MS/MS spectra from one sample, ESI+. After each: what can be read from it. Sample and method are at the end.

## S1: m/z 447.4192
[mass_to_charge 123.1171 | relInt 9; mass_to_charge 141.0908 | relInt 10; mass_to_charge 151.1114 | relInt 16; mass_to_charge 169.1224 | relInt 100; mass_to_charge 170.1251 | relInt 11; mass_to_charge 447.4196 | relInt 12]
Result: Candidate ion formulas, none certain: C30H55O2+ (score 0.85, explains 82%). Under C30H55O2+: main product ions: 169.1224 C10H17O2+, 151.1114 C10H15O+, 141.0908 C8H13O2+, 123.1171 C9H15+. Eluted at 19.5 min.

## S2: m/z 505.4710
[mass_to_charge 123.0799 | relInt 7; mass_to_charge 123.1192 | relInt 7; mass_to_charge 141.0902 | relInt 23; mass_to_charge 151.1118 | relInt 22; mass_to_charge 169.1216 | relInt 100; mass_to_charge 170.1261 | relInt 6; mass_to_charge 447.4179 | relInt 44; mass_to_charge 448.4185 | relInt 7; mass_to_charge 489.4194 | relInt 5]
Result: Candidate ion formulas, none certain: C32H61N2O2+ (score 0.56, explains 75%). Under C32H61N2O2+: fragments: 447.4179 C30H55O2+, 169.1216 C10H17O2+, 151.1118 C10H15O+, 141.0902 C8H13O2+, 123.0799 C8H11O+. Eluted at 19.5 min.

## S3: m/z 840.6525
[mass_to_charge 235.0958 | relInt 13 | id C13H15O4+; mass_to_charge 279.0851 | relInt 77 | id C14H15O6+; mass_to_charge 280.0888 | relInt 11; mass_to_charge 297.0960 | relInt 100 | id C14H17O7+; mass_to_charge 298.0999 | relInt 15; mass_to_charge 336.1430 | relInt 5 | id C17H22NO6+; mass_to_charge 409.2225 | relInt 63 | id C22H33O7+; mass_to_charge 410.2252 | relInt 15; mass_to_charge 493.3498 | relInt 5 | id C29H49O6+; mass_to_charge 521.3470 | relInt 25; mass_to_charge 522.3516 | relInt 7; mass_to_charge 581.3679 | relInt 8; mass_to_charge 651.4832 | relInt 44 | id C38H67O8+; mass_to_charge 652.4866 | relInt 15; mass_to_charge 823.6271 | relInt 5 | id C48H87O10+ (loss of NH3)]
Result: Likely formula C48H86O10 ([M+NH4]+, ion C48H90NO10+). Eluted at 19.6 min.

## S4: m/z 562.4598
[mass_to_charge 137.1322 | relInt 5 | id C10H17+; mass_to_charge 177.1637 | relInt 9 | id C13H21+; mass_to_charge 205.1949 | relInt 7 | id C15H25+; mass_to_charge 231.2095 | relInt 10 | id C17H27+; mass_to_charge 259.2391 | relInt 6 | id C19H31+; mass_to_charge 299.3050 | relInt 4; mass_to_charge 409.3832 | relInt 100 | id C30H49+; mass_to_charge 410.3852 | relInt 33; mass_to_charge 411.3922 | relInt 5]
Result: Tentative composition C38H60NO2+. A better scan would help confirm this. Eluted at 19.6 min.

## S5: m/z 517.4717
[mass_to_charge 93.0687 | relInt 5 | id C7H9+; mass_to_charge 95.0870 | relInt 6 | id C7H11+; mass_to_charge 107.0512 | relInt 8; mass_to_charge 111.0460 | relInt 14; mass_to_charge 111.1165 | relInt 8 | id C8H15+; mass_to_charge 121.1007 | relInt 29 | id C9H13+; mass_to_charge 125.0575 | relInt 4; mass_to_charge 131.0855 | relInt 6 | id C10H11+; mass_to_charge 149.0956 | relInt 32 | id C10H13O+; mass_to_charge 149.1195 | relInt 5; mass_to_charge 153.0883 | relInt 9; mass_to_charge 163.1085 | relInt 6; mass_to_charge 167.1059 | relInt 100 | id C10H15O2+; mass_to_charge 168.1081 | relInt 7; mass_to_charge 181.1240 | relInt 18 | id C11H17O2+; mass_to_charge 193.1192 | relInt 4; mass_to_charge 459.4174 | relInt 63 | id C31H55O2+ (loss of C2H6N2); mass_to_charge 460.4208 | relInt 16]
Result: Tentative composition C33H61N2O2+. This ion alone may not settle the call. Eluted at 19.6 min.

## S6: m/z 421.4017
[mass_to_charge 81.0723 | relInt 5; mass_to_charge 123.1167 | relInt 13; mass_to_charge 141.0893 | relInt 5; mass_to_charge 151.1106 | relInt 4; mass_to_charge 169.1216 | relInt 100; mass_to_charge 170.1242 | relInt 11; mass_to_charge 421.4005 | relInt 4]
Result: Candidate ion formulas, none certain: C28H53O2+ (score 0.72, explains 69%). Under C28H53O2+: peaks explained: 169.1216 C10H17O2+, 151.1106 C10H15O+, 141.0893 C8H13O2+, 123.1167 C9H15+. Eluted at 19.6 min.

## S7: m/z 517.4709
[mass_to_charge 81.0723 | relInt 5; mass_to_charge 107.0485 | relInt 15 | id C7H7O+; mass_to_charge 107.0977 | relInt 5; mass_to_charge 111.0435 | relInt 5 | id C6H7O2+; mass_to_charge 121.1011 | relInt 37 | id C9H13+; mass_to_charge 122.1071 | relInt 5; mass_to_charge 125.0592 | relInt 7 | id C7H9O2+; mass_to_charge 139.1119 | relInt 6 | id C9H15O+; mass_to_charge 149.0955 | relInt 36 | id C10H13O+; mass_to_charge 150.1020 | relInt 4; mass_to_charge 153.0927 | relInt 8; mass_to_charge 167.1047 | relInt 100 | id C10H15O2+; mass_to_charge 168.1082 | relInt 7; mass_to_charge 181.1201 | relInt 6 | id C11H17O2+; mass_to_charge 459.4176 | relInt 74 | id C31H55O2+ (loss of C2H6N2); mass_to_charge 460.4218 | relInt 18]
Result: Tentative composition C33H61N2O2+. This ion alone may not settle the call. Eluted at 19.6 min.

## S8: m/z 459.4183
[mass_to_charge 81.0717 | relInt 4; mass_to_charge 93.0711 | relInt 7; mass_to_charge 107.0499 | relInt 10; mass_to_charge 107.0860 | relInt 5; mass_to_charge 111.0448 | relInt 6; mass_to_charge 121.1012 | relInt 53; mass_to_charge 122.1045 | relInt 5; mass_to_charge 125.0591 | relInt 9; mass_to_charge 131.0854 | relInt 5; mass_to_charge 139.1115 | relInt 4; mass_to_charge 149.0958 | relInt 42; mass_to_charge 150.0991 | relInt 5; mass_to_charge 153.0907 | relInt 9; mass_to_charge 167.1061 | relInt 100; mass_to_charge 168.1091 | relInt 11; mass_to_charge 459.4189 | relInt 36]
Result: Candidate ion formulas, none certain: C31H55O2+ (score 0.57, explains 82%). Under C31H55O2+: assigned ions: 167.1061 C10H15O2+, 153.0907 C9H13O2+, 149.0958 C10H13O+, 139.1115 C9H15O+, 131.0854 C10H11+, 125.0591 C7H9O2+, 121.1012 C9H13+, 111.0448 C6H7O2+, 107.0860 C8H11+, 107.0499 C7H7O+, 93.0711 C7H9+. Eluted at 19.6 min.

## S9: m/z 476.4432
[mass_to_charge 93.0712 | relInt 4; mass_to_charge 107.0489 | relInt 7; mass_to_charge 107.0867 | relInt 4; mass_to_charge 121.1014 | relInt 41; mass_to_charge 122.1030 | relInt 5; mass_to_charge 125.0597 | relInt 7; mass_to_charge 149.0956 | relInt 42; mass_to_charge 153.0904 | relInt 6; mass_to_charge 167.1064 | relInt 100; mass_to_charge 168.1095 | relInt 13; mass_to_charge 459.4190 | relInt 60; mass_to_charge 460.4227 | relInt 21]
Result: Precursor loses NH3 to 459.4190. Candidate ion formulas, none certain: C31H58NO2+ (score 0.83, explains 84%). Under C31H58NO2+: main product ions: 459.4190 C31H55O2+, 167.1064 C10H15O2+, 153.0904 C9H13O2+, 149.0956 C10H13O+, 125.0597 C7H9O2+, 121.1014 C9H13+, 107.0867 C8H11+, 107.0489 C7H7O+, 93.0712 C7H9+. Eluted at 19.6 min.

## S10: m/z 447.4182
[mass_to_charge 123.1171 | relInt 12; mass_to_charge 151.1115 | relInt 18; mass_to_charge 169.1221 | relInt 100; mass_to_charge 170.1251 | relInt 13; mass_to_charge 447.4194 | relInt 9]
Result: Candidate ion formulas, none certain: C30H55O2+ (score 0.78, explains 75%). Under C30H55O2+: assigned ions: 169.1221 C10H17O2+, 151.1115 C10H15O+, 123.1171 C9H15+. Eluted at 19.6 min.

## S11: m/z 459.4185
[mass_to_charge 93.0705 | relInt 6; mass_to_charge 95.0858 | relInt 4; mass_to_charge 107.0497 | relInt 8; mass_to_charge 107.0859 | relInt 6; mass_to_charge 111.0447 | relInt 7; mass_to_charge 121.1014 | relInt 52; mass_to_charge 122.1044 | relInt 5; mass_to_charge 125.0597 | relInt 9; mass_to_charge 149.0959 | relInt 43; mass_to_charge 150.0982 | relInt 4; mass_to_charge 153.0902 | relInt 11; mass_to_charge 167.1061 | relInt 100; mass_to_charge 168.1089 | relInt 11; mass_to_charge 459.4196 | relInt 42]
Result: Candidate ion formulas, none certain: C31H55O2+ (score 0.71, explains 85%). Under C31H55O2+: main product ions: 167.1061 C10H15O2+, 153.0902 C9H13O2+, 149.0959 C10H13O+, 125.0597 C7H9O2+, 121.1014 C9H13+, 111.0447 C6H7O2+, 107.0859 C8H11+, 107.0497 C7H7O+, 95.0858 C7H11+, 93.0705 C7H9+. Eluted at 19.6 min.

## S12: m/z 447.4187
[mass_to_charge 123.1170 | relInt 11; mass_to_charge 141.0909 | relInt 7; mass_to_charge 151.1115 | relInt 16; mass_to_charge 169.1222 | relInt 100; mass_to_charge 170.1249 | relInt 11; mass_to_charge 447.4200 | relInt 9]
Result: Candidate ion formulas, none certain: C30H55O2+ (score 0.75, explains 75%). Under C30H55O2+: fragment formulas: 169.1222 C10H17O2+, 151.1115 C10H15O+, 141.0909 C8H13O2+, 123.1170 C9H15+. Eluted at 19.6 min.

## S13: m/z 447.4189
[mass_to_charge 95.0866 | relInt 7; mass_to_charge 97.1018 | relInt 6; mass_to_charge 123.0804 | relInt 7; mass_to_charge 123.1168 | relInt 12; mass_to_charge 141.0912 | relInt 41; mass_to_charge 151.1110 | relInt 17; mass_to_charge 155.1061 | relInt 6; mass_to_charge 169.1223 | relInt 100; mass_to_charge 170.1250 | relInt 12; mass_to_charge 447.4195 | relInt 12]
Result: Candidate ion formulas, none certain: C30H55O2+ (score 0.72, explains 79%). Under C30H55O2+: main product ions: 169.1223 C10H17O2+, 155.1061 C9H15O2+, 151.1110 C10H15O+, 141.0912 C8H13O2+, 123.1168 C9H15+, 123.0804 C8H11O+, 97.1018 C7H13+, 95.0866 C7H11+. Eluted at 19.7 min.

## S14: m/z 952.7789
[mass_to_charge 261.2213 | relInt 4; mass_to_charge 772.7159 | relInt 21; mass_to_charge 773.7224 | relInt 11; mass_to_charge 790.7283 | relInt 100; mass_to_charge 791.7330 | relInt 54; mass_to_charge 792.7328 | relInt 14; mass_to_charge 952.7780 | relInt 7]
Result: Precursor loses C6H10O5 to 790.7283, C6H12O6 to 772.7159. Eluted at 19.7 min.

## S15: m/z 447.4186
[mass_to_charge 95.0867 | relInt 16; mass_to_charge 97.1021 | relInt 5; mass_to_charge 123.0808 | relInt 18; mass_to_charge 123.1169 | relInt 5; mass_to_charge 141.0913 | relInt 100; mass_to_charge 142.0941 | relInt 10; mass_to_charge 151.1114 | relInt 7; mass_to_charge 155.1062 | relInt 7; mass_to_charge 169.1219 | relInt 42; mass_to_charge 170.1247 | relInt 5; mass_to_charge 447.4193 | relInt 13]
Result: Candidate ion formulas, none certain: C30H55O2+ (score 0.79, explains 78%). Under C30H55O2+: peaks explained: 169.1219 C10H17O2+, 155.1062 C9H15O2+, 151.1114 C10H15O+, 141.0913 C8H13O2+, 123.1169 C9H15+, 123.0808 C8H11O+, 97.1021 C7H13+, 95.0867 C7H11+. Eluted at 19.7 min.

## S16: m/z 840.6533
[mass_to_charge 207.1012 | relInt 5 | id C12H15O3+; mass_to_charge 235.0961 | relInt 8 | id C13H15O4+; mass_to_charge 279.0856 | relInt 36 | id C14H15O6+; mass_to_charge 280.0882 | relInt 5; mass_to_charge 297.0967 | relInt 100 | id C14H17O7+; mass_to_charge 298.0989 | relInt 16; mass_to_charge 336.1426 | relInt 11 | id C17H22NO6+; mass_to_charge 409.2221 | relInt 39 | id C22H33O7+; mass_to_charge 410.2245 | relInt 10; mass_to_charge 521.3470 | relInt 12; mass_to_charge 539.3575 | relInt 6 | id C30H51O8+; mass_to_charge 651.4839 | relInt 28 | id C38H67O8+; mass_to_charge 652.4862 | relInt 12; mass_to_charge 763.6080 | relInt 7 | id C46H83O8+ (loss of C2H7NO2)]
Result: Likely formula C48H86O10 ([M+NH4]+, ion C48H90NO10+). Eluted at 19.7 min.

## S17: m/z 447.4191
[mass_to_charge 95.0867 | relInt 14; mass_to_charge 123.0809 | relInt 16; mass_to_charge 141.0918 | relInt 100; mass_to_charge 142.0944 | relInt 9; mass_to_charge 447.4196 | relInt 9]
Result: Candidate ion formulas, none certain: C30H55O2+ (score 0.83, explains 80%). Under C30H55O2+: assigned ions: 141.0918 C8H13O2+, 123.0809 C8H11O+, 95.0867 C7H11+. Eluted at 19.7 min.

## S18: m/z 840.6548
[mass_to_charge 207.1013 | relInt 4 | id C12H15O3+; mass_to_charge 235.0960 | relInt 6 | id C13H15O4+; mass_to_charge 279.0860 | relInt 30 | id C14H15O6+; mass_to_charge 280.0891 | relInt 4; mass_to_charge 297.0970 | relInt 100 | id C14H17O7+; mass_to_charge 298.0997 | relInt 16; mass_to_charge 336.1431 | relInt 7 | id C17H22NO6+; mass_to_charge 409.2222 | relInt 35 | id C22H33O7+; mass_to_charge 410.2253 | relInt 9; mass_to_charge 521.3478 | relInt 10; mass_to_charge 539.3581 | relInt 8 | id C30H51O8+; mass_to_charge 651.4848 | relInt 28 | id C38H67O8+; mass_to_charge 652.4877 | relInt 12; mass_to_charge 763.6087 | relInt 8 | id C46H83O8+ (loss of C2H7NO2)]
Result: Likely formula C48H86O10 ([M+NH4]+, ion C48H90NO10+). Eluted at 19.7 min.

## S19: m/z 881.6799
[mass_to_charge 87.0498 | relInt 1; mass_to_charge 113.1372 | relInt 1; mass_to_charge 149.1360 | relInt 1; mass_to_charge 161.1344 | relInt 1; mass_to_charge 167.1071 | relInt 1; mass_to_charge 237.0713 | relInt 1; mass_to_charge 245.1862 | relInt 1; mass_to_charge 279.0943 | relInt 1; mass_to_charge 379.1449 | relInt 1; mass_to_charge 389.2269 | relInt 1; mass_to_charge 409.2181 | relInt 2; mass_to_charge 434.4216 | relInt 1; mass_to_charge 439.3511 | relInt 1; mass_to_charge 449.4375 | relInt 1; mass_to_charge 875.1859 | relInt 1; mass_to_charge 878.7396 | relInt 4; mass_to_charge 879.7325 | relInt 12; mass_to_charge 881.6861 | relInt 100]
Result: Tentative composition C50H93N2O10+. This ion alone may not settle the call. Eluted at 19.8 min.

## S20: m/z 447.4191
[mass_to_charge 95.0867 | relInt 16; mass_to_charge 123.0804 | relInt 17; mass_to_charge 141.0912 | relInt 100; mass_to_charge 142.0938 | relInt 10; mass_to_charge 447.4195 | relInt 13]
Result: Candidate ion formulas, none certain: C30H55O2+ (score 0.85, explains 75%). Under C30H55O2+: peaks explained: 141.0912 C8H13O2+, 123.0804 C8H11O+, 95.0867 C7H11+. Eluted at 19.8 min.

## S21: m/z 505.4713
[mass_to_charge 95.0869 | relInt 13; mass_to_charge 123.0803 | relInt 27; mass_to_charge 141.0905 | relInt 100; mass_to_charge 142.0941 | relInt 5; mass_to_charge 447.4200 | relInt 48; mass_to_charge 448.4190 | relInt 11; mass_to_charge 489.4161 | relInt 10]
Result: Candidate ion formulas, none certain: C32H61N2O2+ (score 0.75, explains 82%). The first would be C32H60N2O2 as [M+H]+. Under C32H61N2O2+: fragment formulas: 448.4190 C29H54NO2+, 447.4200 C30H55O2+, 141.0905 C8H13O2+, 123.0803 C8H11O+, 95.0869 C7H11+. Eluted at 19.8 min.

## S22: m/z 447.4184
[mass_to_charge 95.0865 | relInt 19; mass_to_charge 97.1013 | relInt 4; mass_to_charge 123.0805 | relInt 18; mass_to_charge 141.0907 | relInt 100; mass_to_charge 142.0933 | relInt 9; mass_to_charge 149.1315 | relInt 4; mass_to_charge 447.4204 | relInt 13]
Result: Candidate ion formulas, none certain: C30H55O2+ (score 0.83, explains 81%). Under C30H55O2+: peaks explained: 149.1315 C11H17+, 141.0907 C8H13O2+, 123.0805 C8H11O+, 97.1013 C7H13+, 95.0865 C7H11+. Eluted at 19.8 min.

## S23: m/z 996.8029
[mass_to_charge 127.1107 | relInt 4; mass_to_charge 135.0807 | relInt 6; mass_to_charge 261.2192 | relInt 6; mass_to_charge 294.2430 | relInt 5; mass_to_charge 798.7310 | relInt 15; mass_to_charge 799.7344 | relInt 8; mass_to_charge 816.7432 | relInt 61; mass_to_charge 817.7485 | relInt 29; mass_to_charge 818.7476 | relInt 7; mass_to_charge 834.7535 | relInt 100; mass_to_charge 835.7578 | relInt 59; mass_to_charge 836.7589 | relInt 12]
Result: Precursor loses C6H10O5 to 834.7535, C6H12O6 to 816.7432. Eluted at 19.8 min.

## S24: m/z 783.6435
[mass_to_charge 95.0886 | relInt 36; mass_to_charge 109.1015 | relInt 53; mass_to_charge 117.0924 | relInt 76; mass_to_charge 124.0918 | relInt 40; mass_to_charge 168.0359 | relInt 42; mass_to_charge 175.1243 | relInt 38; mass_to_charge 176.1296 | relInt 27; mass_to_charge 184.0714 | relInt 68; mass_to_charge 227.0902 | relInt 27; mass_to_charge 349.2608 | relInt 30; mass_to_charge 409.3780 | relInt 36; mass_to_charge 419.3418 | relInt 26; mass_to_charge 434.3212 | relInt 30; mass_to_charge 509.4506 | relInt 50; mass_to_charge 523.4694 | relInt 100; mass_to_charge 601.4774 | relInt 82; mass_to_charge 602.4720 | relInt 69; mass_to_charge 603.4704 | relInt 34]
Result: Low-mass fragments fit 117.0924 C6H13O2+, 109.1015 C8H13+. Eluted at 19.8 min.

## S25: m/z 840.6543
[mass_to_charge 279.0850 | relInt 29 | id C14H15O6+; mass_to_charge 280.0884 | relInt 4; mass_to_charge 297.0960 | relInt 100 | id C14H17O7+; mass_to_charge 298.0989 | relInt 16; mass_to_charge 336.1427 | relInt 9 | id C17H22NO6+; mass_to_charge 409.2209 | relInt 32 | id C22H33O7+; mass_to_charge 410.2237 | relInt 8; mass_to_charge 427.2311 | relInt 4; mass_to_charge 521.3455 | relInt 8; mass_to_charge 539.3569 | relInt 10 | id C30H51O8+; mass_to_charge 651.4820 | relInt 23 | id C38H67O8+; mass_to_charge 652.4850 | relInt 10; mass_to_charge 763.6076 | relInt 7 | id C46H83O8+ (loss of C2H7NO2)]
Result: Likely formula C48H86O10 ([M+NH4]+, ion C48H90NO10+). Eluted at 19.8 min.

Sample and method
Sample origin: Euphorbia milii
MS platform: Maxis II q-TOF
Preparation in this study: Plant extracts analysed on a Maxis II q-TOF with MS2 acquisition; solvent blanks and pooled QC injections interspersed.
Sample: material: stem
Study: Various plant parts
Repository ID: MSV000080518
